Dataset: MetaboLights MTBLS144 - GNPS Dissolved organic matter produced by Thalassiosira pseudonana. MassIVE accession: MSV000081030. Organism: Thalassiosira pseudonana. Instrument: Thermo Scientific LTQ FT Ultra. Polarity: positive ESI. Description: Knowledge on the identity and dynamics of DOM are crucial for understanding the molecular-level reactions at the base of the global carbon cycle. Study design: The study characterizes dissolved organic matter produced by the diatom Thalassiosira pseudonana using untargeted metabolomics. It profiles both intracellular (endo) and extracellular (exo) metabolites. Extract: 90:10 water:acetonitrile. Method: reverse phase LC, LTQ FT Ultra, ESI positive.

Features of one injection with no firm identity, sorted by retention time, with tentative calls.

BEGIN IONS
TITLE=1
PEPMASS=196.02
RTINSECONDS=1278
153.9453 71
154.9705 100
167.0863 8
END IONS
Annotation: Likely inorganic or metal-containing ion. A better scan would help confirm this.

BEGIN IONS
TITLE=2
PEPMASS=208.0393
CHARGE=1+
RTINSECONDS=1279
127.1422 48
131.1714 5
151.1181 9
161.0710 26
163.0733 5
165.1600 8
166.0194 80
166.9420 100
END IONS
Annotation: Likely inorganic or metal-containing ion. A better scan would help confirm this.

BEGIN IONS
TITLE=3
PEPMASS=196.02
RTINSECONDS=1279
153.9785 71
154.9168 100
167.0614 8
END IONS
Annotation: Likely inorganic or metal-containing ion.

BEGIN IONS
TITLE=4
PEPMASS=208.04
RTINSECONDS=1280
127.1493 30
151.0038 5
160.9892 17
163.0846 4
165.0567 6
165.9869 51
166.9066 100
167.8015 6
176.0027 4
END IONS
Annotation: Likely inorganic or metal-containing ion. A better scan would help confirm this.

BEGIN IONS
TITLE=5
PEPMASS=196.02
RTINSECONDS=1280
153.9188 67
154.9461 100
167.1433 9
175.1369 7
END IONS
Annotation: Likely inorganic or metal-containing ion. A better scan would help confirm this.

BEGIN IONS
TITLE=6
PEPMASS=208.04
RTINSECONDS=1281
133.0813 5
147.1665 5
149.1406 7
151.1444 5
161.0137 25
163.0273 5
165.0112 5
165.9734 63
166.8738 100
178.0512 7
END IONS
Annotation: Likely inorganic or metal-containing ion. A better scan would help confirm this.

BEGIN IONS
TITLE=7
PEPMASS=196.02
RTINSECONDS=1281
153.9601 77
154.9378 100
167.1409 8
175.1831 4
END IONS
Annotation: Likely inorganic or metal-containing ion. A better scan would help confirm this.

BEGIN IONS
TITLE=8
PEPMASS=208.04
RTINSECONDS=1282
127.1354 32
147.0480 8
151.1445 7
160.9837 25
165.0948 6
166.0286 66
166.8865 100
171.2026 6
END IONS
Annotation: Likely inorganic or metal-containing ion. A better scan would help confirm this.

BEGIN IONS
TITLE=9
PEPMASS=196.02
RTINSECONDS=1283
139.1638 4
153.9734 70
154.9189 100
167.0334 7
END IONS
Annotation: Likely inorganic or metal-containing ion. A better scan would help confirm this.

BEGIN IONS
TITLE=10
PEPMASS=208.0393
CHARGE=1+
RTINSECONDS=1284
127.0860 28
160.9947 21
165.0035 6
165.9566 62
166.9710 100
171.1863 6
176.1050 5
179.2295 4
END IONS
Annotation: Likely inorganic or metal-containing ion. A better scan would help confirm this.

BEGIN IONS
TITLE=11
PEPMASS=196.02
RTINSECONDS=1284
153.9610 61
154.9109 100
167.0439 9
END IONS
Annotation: Likely inorganic or metal-containing ion. A better scan would help confirm this.

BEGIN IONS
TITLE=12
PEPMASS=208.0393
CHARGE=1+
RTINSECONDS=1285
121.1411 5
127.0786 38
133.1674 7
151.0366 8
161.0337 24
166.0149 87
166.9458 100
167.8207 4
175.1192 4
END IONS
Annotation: Likely inorganic or metal-containing ion. A better scan would help confirm this.

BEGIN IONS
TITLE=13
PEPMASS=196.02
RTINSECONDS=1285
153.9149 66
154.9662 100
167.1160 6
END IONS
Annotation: Likely inorganic or metal-containing ion.

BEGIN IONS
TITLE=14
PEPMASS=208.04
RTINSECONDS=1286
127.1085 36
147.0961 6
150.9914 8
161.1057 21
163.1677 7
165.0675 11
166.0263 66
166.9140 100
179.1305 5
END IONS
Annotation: Likely inorganic or metal-containing ion. A better scan would help confirm this.

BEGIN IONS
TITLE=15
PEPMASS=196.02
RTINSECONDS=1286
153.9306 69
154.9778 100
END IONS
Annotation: Likely inorganic or metal-containing ion. A better scan would help confirm this.

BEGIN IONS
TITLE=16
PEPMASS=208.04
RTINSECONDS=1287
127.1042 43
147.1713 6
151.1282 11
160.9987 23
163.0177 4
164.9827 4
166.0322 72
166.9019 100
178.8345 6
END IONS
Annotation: Likely inorganic or metal-containing ion. A better scan would help confirm this.

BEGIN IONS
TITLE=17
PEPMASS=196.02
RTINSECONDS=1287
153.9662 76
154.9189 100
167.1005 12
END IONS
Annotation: Likely inorganic or metal-containing ion.

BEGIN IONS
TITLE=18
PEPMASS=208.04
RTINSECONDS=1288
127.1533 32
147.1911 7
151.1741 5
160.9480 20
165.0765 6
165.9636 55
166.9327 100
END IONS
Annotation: Likely inorganic or metal-containing ion.

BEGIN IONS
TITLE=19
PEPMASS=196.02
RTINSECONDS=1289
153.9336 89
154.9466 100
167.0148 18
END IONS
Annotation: Likely inorganic or metal-containing ion. A better scan would help confirm this.
